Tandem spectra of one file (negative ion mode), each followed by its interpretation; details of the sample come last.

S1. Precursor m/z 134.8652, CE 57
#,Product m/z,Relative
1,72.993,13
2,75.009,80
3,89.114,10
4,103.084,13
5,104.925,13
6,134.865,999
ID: Unknown. Observed at 8.5 min.

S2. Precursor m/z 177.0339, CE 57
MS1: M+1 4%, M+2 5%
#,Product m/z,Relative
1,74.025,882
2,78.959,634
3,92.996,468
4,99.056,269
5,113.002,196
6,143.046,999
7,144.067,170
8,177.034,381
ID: Likely Cys-gly, NC(CS)C(=O)NCC(=O)O or a close isomer (C5H10N2O3S, [M-H]-). Likely class: Carboxylic acids and derivatives. Confidence 0.87. Observed at 8.5 min.
Chance of each structure for C5H10N2O3S [M-H]-: Cys-gly, NC(CS)C(=O)NCC(=O)O: 0.87 | other: 0.13
Peak formulas, by exact mass: 74.025 C2H4NO2- (loss of C3H5NOS) | 99.056 C4H7N2O- (loss of CH2O2S) | 143.046 C5H7N2O3- (loss of H2S) | 177.034 C5H9N2O3S- precursor

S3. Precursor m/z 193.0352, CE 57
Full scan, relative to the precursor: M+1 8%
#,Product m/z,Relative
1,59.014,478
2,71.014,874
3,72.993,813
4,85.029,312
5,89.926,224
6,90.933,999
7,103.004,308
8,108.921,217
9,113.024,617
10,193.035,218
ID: [M-H]- of C6H10O7; a weak lead is 2,3,4,5-tetrahydroxy-6-oxohexanoic acid, O=CC(O)C(O)C(O)C(O)C(=O)O or something close to it. Likely class: Organooxygen compounds. Confidence 0.69. Observed at 8.5 min.
Chance of each structure for C6H10O7 [M-H]-: 2,3,4,5-tetrahydroxy-6-oxohexanoic acid, O=CC(O)C(O)C(O)C(O)C(=O)O: 0.69 | Glucuronic acid, O=C(O)C1OC(O)C(O)C(O)C1O: 0.17 | other: 0.14
Peak formulas, by exact mass: 59.014 C2H3O2- (loss of C4H6O5) | 71.014 C3H3O2- (loss of C3H6O5) | 72.993 C2HO3- (loss of C4H8O4) | 85.029 C4H5O2- (loss of C2H4O5) | 103.004 C3H3O4- (loss of C3H6O3) | 113.024 C5H5O3- (loss of CH4O4) | 193.035 C6H9O7- precursor

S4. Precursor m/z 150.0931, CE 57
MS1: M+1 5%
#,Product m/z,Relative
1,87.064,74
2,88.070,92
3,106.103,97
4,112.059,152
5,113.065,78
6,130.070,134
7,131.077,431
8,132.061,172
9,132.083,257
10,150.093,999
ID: Losses from the precursor: H2O to 132.083, CO2 to 106.103. Observed at 8.5 min.

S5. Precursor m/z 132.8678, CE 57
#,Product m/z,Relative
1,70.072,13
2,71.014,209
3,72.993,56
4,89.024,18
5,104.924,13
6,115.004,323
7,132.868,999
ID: Unassigned. The spectrum may be mixed. Observed at 8.4 min.

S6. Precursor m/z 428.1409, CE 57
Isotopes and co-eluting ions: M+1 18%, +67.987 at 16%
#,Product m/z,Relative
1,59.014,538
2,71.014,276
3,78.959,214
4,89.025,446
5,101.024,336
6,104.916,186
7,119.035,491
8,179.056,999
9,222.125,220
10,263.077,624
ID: [M+HCOO]- of C14H25NO11; a weak lead is Gal.beta.1-4GlcNAc, CC(=O)NC1C(O)OC(CO)C(OC2OC(CO)C(O)C(O)C2O)C1O or something close to it. Confidence 0.54. Observed at 8.5 min.
Chance of each structure for C14H25NO11 [M+HCOO]-: Gal.beta.1-4GlcNAc, CC(=O)NC1C(O)OC(CO)C(OC2OC(CO)C(O)C(O)C2O)C1O: 0.54 | beta-Galf-(1->4)-GlcpNAc, CC(=O)NC1C(O)OC(CO)C(OC2OC(C(O)CO)C(O)C2O)C1O: 0.08 | Glycan Lacto-N-biose, CC(=O)NC1C(O)OC(CO)C(O)C1OC1OC(CO)C(O)C(O)C1O: 0.07 | PNALA, CC(=O)NC(C=O)C(O)C(OC1OC(CO)C(O)C(O)C1O)C(O)CO: 0.07 | beta-Galp-(1->6)-GlcNAcp, CC(=O)NC1C(O)OC(COC2OC(CO)C(O)C(O)C2O)C(O)C1O: 0.07 | other: 0.17
Peak formulas, by exact mass: 59.014 C2H3O2- | 71.014 C3H3O2- | 89.025 C3H5O3- | 101.024 C4H5O3- | 119.035 C4H7O4- | 179.056 C6H11O6- | 263.077 C10H15O8- (loss of C5H11NO5)

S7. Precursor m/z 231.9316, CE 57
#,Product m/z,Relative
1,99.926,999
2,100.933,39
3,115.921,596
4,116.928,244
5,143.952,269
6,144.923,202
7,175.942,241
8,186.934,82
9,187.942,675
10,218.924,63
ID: Reads as inorganic or metal-containing ion. Confidence 0.80. Observed at 8.6 min.

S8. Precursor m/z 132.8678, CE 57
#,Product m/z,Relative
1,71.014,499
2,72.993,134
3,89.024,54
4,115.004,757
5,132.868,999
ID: Unassigned. The spectrum may be mixed. Observed at 8.6 min.

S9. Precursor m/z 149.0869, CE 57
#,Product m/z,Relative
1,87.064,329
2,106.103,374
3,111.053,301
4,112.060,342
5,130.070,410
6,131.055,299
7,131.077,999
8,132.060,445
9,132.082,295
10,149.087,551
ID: Losses from the precursor: NH3 to 132.060, H2O to 131.077. Observed at 8.6 min.

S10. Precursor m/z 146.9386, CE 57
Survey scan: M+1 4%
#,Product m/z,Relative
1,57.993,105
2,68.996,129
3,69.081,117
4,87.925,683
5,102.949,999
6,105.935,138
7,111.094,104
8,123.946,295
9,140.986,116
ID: Reads as inorganic or metal-containing ion. Confidence 0.80. Observed at 8.6 min.

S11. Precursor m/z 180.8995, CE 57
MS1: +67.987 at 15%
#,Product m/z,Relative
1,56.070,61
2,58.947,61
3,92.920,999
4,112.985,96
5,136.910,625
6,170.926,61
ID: Reads as inorganic or metal-containing ion. Confidence 0.80. Observed at 8.5 min.

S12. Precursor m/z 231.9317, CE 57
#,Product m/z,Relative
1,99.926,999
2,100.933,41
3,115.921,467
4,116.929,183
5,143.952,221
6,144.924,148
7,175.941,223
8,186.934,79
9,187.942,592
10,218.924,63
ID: Reads as inorganic or metal-containing ion. Confidence 0.80. Observed at 8.5 min.

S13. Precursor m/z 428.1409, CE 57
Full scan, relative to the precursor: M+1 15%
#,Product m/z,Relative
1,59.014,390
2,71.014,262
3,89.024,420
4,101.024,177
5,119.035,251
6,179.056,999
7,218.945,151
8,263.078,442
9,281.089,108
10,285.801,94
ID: [M+HCOO]- of C14H25NO11; a weak lead is Gal.beta.1-4GlcNAc, CC(=O)NC1C(O)OC(CO)C(OC2OC(CO)C(O)C(O)C2O)C1O or something close to it. Likely class: Organooxygen compounds. Confidence 0.55. Observed at 8.6 min.
Chance of each structure for C14H25NO11 [M+HCOO]-: Gal.beta.1-4GlcNAc, CC(=O)NC1C(O)OC(CO)C(OC2OC(CO)C(O)C(O)C2O)C1O: 0.55 | beta-Galf-(1->4)-GlcpNAc, CC(=O)NC1C(O)OC(CO)C(OC2OC(C(O)CO)C(O)C2O)C1O: 0.08 | Glycan Lacto-N-biose, CC(=O)NC1C(O)OC(CO)C(O)C1OC1OC(CO)C(O)C(O)C1O: 0.07 | PNALA, CC(=O)NC(C=O)C(O)C(OC1OC(CO)C(O)C(O)C1O)C(O)CO: 0.07 | beta-Galp-(1->6)-GlcNAcp, CC(=O)NC1C(O)OC(COC2OC(CO)C(O)C(O)C2O)C(O)C1O: 0.07 | other: 0.16
Peak formulas, by exact mass: 59.014 C2H3O2- | 71.014 C3H3O2- | 89.024 C3H5O3- | 101.024 C4H5O3- | 119.035 C4H7O4- | 179.056 C6H11O6- | 281.089 C13H15NO6-•

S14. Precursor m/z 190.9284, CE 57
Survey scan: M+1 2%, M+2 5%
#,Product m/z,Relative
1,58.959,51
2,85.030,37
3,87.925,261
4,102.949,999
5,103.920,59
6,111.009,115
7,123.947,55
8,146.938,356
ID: Reads as inorganic or metal-containing ion. Confidence 0.80. Observed at 8.4 min.

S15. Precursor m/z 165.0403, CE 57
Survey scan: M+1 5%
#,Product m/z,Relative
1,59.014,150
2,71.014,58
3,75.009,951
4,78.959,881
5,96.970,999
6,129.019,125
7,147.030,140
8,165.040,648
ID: The ion is C5H9O6-. Observed at 8.4 min.

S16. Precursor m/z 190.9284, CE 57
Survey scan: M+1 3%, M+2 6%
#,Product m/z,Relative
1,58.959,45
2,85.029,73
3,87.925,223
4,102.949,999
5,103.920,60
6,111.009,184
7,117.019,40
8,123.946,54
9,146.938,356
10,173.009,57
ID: Reads as inorganic or metal-containing ion. Confidence 0.80. Observed at 8.5 min.

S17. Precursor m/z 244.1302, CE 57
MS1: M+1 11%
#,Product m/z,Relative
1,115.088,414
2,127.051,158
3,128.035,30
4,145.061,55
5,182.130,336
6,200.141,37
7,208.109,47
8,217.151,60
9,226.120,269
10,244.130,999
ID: [M-H]- of C10H19N3O4; a weak lead is H-Val-Gln-OH, CC(C)C(N)C(=O)NC(CCC(N)=O)C(=O)O or something close to it. Likely class: Carboxylic acids and derivatives. Confidence 0.68. Observed at 8.4 min.
Chance of each structure for C10H19N3O4 [M-H]-: H-Val-Gln-OH, CC(C)C(N)C(=O)NC(CCC(N)=O)C(=O)O: 0.68 | other: 0.32
Peak formulas, by exact mass: 115.088 C5H11N2O- (loss of C5H7NO3) | 127.051 C5H7N2O2- (loss of C5H11NO2) | 128.035 C5H6NO3- (loss of C5H12N2O) | 145.061 C5H9N2O3- (loss of C5H9NO) | 182.130 C9H16N3O- (loss of CH2O3) | 200.141 C9H18N3O2- (loss of CO2) | 208.109 C10H14N3O2- (loss of 2 H2O) | 226.120 C10H16N3O3- (loss of H2O) | 244.130 C10H18N3O4- precursor

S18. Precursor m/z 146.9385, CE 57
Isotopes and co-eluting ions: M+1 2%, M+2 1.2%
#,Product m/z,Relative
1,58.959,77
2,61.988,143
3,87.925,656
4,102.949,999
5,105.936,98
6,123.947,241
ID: Reads as inorganic or metal-containing ion. Confidence 0.80. Observed at 8.4 min.

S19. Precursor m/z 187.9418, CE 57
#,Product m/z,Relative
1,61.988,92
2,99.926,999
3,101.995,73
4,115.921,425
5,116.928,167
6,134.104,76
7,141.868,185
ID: Reads as inorganic or metal-containing ion. Confidence 0.80. Observed at 8.4 min.

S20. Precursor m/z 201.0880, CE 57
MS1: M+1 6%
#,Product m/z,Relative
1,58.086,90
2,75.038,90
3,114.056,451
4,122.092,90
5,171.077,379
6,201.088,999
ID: Likely formula C8H14N2O4 ([M-H]-, ion C8H13N2O4-). Likely class: Carboxylic acids and derivatives. Confidence 0.89. Observed at 8.6 min.
Chance of each structure for C8H14N2O4 [M-H]-: Ser-Pro, NC(CO)C(=O)N1CCCC1C(=O)O: 0.41 | O=C(O)C1CCCN1C(=O)CNCO (in silico): 0.04 | other: 0.55
Peak formulas, by exact mass: 114.056 C5H8NO2- (loss of C3H5NO2) | 171.077 C7H11N2O3- (loss of CH2O) | 201.088 C8H13N2O4- precursor

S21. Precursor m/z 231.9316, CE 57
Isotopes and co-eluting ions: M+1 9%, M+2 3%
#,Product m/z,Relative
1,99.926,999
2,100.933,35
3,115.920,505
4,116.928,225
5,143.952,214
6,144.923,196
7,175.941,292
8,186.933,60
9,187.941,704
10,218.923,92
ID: Reads as inorganic or metal-containing ion. Confidence 0.80. Observed at 8.4 min.

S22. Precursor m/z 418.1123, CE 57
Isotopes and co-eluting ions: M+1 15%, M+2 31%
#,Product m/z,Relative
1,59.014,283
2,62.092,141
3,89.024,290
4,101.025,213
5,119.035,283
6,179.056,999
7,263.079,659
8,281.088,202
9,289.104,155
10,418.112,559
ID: [M+Cl]- of C14H25NO11; a weak lead is Gal.beta.1-4GlcNAc, CC(=O)NC1C(O)OC(CO)C(OC2OC(CO)C(O)C(O)C2O)C1O or something close to it. Likely class: Organooxygen compounds. Confidence 0.53. Observed at 8.5 min.
Chance of each structure for C14H25NO11 [M+Cl]-: Gal.beta.1-4GlcNAc, CC(=O)NC1C(O)OC(CO)C(OC2OC(CO)C(O)C(O)C2O)C1O: 0.53 | beta-Galp-(1->6)-GlcNAcp, CC(=O)NC1C(O)OC(COC2OC(CO)C(O)C(O)C2O)C(O)C1O: 0.07 | beta-Galf-(1->4)-GlcpNAc, CC(=O)NC1C(O)OC(CO)C(OC2OC(C(O)CO)C(O)C2O)C1O: 0.06 | PNALA, CC(=O)NC(C=O)C(O)C(OC1OC(CO)C(O)C(O)C1O)C(O)CO: 0.05 | Glycan Lacto-N-biose, CC(=O)NC1C(O)OC(CO)C(O)C1OC1OC(CO)C(O)C(O)C1O: 0.05 | other: 0.24
Peak formulas, by exact mass: 59.014 C2H3O2- | 89.024 C3H5O3- | 101.025 C4H5O3- | 119.035 C4H7O4- | 179.056 C6H11O6- | 281.088 C10H17O9- (loss of C4H8ClNO2) | 418.112 C14H25ClNO11- precursor

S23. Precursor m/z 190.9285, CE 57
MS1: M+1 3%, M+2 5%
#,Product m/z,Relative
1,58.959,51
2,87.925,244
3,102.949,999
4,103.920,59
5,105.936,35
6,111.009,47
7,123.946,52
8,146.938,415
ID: Reads as inorganic or metal-containing ion. Confidence 0.80. Observed at 8.5 min.

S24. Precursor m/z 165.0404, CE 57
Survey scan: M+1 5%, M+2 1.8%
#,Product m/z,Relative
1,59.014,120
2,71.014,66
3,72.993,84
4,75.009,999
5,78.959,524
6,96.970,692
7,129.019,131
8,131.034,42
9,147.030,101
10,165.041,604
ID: Likely Xylonic acid, O=C(O)C(O)C(O)C(O)CO (C5H10O6, [M-H]-). Likely class: Organooxygen compounds. Confidence 0.80. Observed at 8.5 min.
Chance of each structure for C5H10O6 [M-H]-: Xylonic acid, O=C(O)C(O)C(O)C(O)CO: 0.80 | other: 0.20
Peak formulas, by exact mass: 59.014 C2H3O2- acetate or sugar cross-ring ion | 71.014 C3H3O2- (loss of C2H6O4) | 72.993 C2HO3- (loss of C3H8O3) | 75.009 C2H3O3- (loss of C3H6O3) | 129.019 C5H5O4- (loss of 2 H2O) | 147.030 C5H7O5- (loss of H2O) | 165.041 C5H9O6- precursor

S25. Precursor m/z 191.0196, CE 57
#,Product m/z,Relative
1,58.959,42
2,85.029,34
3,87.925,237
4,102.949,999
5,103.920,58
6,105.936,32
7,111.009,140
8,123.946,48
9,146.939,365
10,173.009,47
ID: The ion is C6H7O7-. Much of the strong signal is not assigned to this ion. The spectrum may be mixed. Observed at 8.5 min.

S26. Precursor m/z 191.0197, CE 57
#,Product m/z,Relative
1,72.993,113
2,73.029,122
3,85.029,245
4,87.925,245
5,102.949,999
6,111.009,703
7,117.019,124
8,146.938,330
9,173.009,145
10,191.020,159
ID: Likely formula C6H8O7 ([M-H]-, ion C6H7O7-). The spectrum may be mixed. Observed at 8.6 min.

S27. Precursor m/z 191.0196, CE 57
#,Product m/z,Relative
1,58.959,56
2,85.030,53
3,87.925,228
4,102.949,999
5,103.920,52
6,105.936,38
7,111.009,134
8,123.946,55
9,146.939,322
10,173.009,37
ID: The ion is C6H7O7-. Much of the strong signal is not assigned to this ion. The spectrum may be mixed. Observed at 8.4 min.

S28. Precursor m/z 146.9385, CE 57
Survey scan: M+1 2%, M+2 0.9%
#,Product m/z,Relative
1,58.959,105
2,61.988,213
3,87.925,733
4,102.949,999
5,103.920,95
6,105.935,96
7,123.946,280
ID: Reads as inorganic or metal-containing ion. Confidence 0.80. Observed at 8.5 min.

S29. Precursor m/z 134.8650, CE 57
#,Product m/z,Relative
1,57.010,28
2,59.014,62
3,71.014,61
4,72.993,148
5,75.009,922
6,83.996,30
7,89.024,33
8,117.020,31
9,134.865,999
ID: Not annotated. The spectrum may be mixed. Observed at 8.4 min.

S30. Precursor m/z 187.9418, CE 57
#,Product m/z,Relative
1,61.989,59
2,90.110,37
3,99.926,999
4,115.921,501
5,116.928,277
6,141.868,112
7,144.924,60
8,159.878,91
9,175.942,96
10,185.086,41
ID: Reads as inorganic or metal-containing ion. Confidence 0.80. Observed at 8.5 min.

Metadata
Organism or sample type: Homo sapiens
Acquired on: Thermo Q Exactive HF hybrid Orbitrap
Run details: material: A549 cells; time: 4 days; strain: A549; treatment: mock infection (DMEM only); genotype: Human
Project: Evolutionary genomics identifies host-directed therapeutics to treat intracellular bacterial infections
